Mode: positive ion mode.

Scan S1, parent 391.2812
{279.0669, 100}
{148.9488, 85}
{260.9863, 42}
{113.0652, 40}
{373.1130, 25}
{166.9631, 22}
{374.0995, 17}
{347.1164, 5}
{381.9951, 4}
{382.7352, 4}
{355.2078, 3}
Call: Best ion formula, uncertain: C24H39O4+. A better scan would help confirm this. Some main peaks are unassigned, so the spectrum may be mixed. Observed at 2.1 min.

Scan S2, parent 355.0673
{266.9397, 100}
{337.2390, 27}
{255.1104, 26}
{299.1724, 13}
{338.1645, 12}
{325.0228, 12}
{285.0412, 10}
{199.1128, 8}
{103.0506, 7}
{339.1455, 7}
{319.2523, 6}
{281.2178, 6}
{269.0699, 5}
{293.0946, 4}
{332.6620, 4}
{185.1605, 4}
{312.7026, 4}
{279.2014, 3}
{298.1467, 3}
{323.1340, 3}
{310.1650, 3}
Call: Reads as siloxane background ion. A better scan would help confirm this. Estimated probability 0.93. Observed at 2.2 min.

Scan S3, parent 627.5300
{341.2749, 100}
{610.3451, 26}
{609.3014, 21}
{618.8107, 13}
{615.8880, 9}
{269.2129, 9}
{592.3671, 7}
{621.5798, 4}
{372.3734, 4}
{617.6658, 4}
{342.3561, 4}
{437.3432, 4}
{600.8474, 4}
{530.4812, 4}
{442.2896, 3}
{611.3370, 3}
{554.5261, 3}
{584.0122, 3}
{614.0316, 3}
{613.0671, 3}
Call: Best ion formula, uncertain: C41H71O4+. Some main peaks are unassigned, so the spectrum may be mixed. Observed at 2.3 min.

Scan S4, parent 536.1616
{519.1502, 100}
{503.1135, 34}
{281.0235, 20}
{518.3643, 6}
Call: Reads as siloxane background ion. A better scan would help confirm this. Estimated probability 0.93. Observed at 2.3 min.

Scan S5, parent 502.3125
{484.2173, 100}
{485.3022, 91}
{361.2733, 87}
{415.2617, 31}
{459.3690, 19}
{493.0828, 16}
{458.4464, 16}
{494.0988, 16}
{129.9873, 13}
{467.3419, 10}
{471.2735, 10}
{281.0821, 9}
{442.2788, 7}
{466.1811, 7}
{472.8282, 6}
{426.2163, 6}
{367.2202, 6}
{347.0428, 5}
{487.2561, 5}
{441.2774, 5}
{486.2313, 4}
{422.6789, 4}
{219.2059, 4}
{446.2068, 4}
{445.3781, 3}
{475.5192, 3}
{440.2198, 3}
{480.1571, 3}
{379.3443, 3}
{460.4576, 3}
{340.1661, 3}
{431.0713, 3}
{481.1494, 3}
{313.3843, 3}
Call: Best ion formula, uncertain: C29H44NO6+. A better scan would help confirm this. Some main peaks are unassigned, so the spectrum may be mixed. Observed at 2.5 min.

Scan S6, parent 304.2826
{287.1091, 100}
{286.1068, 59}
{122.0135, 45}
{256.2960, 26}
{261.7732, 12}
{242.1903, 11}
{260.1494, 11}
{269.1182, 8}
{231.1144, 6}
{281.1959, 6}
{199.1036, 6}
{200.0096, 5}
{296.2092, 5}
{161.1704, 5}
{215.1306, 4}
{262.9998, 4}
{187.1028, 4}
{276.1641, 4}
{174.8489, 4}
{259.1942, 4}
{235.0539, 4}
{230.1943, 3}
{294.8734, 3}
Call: The ion is C17H38NO3+. A better scan would help confirm this. Some main peaks are unassigned, so the spectrum may be mixed. Observed at 2.5 min.

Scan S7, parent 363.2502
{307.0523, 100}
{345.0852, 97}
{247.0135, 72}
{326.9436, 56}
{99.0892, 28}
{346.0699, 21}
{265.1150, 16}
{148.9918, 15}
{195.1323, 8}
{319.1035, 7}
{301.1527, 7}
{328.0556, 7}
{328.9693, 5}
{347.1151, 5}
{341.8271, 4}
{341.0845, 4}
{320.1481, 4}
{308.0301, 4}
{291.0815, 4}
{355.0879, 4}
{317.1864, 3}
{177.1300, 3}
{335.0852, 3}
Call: Best ion formula, uncertain: C22H35O4+. A better scan would help confirm this. Some main peaks are unassigned, so the spectrum may be mixed. Observed at 2.6 min.

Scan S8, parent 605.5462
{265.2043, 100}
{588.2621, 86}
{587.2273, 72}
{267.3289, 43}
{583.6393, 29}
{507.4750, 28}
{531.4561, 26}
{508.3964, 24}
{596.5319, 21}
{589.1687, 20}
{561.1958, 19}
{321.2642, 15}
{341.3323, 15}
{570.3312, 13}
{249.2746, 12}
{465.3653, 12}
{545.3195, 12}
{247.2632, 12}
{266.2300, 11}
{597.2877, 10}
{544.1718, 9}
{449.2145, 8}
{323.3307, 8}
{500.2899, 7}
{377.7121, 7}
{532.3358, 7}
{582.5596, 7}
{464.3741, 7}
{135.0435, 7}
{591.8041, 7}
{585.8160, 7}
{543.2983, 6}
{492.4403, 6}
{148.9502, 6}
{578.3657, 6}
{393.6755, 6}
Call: The ion is C39H73O4+. A better scan would help confirm this. Observed at 2.6 min.

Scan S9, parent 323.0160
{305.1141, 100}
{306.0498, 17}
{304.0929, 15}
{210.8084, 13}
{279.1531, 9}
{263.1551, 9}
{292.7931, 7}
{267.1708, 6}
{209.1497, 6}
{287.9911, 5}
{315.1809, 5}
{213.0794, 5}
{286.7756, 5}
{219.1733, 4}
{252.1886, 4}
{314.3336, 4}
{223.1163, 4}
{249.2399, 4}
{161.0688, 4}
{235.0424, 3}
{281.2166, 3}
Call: C9H13N2O7P2+; most likely C9H12N2O7P2 as [M+H]+. No structure assigned. Observed at 2.7 min.

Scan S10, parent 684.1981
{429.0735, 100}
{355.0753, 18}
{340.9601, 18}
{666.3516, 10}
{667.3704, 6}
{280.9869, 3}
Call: Reads as siloxane background ion. A better scan would help confirm this. Estimated probability 0.93. Observed at 2.9 min.

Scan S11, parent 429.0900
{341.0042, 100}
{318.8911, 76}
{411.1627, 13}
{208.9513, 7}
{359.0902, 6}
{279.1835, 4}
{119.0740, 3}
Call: Reads as inorganic or metal-containing ion. A better scan would help confirm this. Estimated probability 0.77. Observed at 2.9 min.

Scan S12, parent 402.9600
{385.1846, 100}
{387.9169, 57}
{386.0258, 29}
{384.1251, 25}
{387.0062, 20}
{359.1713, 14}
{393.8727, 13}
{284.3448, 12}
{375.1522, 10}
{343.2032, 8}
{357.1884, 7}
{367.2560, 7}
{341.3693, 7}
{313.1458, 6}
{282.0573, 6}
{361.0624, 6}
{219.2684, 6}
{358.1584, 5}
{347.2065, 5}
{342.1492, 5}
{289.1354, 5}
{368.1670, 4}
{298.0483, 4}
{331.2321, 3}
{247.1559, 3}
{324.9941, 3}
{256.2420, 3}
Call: Reads as inorganic or metal-containing ion. A better scan would help confirm this. Estimated probability 0.74. Observed at 3.1 min.

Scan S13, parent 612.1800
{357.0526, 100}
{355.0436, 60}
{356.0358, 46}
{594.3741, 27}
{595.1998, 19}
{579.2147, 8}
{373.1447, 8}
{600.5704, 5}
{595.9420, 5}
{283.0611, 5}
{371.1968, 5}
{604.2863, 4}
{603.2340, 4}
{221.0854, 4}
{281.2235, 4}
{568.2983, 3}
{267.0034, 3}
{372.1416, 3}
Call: Reads as siloxane background ion. A better scan would help confirm this. Estimated probability 0.92. Observed at 3.1 min.

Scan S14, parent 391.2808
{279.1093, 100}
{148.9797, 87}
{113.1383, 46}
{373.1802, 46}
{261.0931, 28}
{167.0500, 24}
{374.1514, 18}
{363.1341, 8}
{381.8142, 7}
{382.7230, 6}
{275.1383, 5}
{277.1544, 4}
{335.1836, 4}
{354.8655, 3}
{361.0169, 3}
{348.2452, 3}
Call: Best ion formula, uncertain: C24H39O4+. A better scan would help confirm this. Some main peaks are unassigned, so the spectrum may be mixed. Observed at 3.2 min.

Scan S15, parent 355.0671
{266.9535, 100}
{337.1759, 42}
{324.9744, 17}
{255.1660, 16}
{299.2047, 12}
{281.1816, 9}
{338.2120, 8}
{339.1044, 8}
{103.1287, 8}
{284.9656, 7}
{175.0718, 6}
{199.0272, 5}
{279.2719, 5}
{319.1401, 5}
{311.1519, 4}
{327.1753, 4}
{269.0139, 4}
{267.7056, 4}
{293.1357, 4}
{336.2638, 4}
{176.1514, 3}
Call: Reads as siloxane background ion. A better scan would help confirm this. Estimated probability 0.93. Observed at 3.2 min.

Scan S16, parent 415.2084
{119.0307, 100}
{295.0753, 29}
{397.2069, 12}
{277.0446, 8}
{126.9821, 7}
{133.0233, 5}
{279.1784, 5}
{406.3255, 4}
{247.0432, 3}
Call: Best ion formula, uncertain: C24H31O6+. A better scan would help confirm this. Some main peaks are unassigned, so the spectrum may be mixed. Observed at 3.4 min.

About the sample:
Organism: Homo sapiens
Mass spectrometer: LTQ Orbitrap Velos
Preparation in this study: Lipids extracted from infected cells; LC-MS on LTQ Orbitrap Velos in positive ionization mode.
Dose: MOI 5
Method: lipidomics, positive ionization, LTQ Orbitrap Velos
Strain: 2B4
Material: cells
Treatment: mock infection
Time: 0 h post-infection
Project: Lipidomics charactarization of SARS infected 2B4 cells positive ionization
